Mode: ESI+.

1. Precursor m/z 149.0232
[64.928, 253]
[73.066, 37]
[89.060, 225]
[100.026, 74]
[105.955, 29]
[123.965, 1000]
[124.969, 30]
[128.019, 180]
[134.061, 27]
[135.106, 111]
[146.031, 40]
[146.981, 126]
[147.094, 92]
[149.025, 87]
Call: Ion formula probably C8H5O3+. May be an in-source fragment. Some main peaks are unassigned, so the spectrum may be mixed. Observed at 676 s.

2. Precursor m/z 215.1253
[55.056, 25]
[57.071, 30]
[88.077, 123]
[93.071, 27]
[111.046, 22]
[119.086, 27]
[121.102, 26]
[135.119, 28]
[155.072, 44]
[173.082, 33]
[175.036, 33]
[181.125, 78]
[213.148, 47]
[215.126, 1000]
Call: Small ions: 57.071 C4H9+. No formula scored well. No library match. Observed at 677 s.

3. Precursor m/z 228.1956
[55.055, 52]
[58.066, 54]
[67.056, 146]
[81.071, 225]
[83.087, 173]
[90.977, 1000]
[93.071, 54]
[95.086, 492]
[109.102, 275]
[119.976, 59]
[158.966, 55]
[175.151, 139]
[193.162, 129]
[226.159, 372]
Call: The ion is C13H26NO2+. Observed at 677 s.

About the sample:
Source given for the study: Law enforcement seizures, Powder
Extract: methanol
Material: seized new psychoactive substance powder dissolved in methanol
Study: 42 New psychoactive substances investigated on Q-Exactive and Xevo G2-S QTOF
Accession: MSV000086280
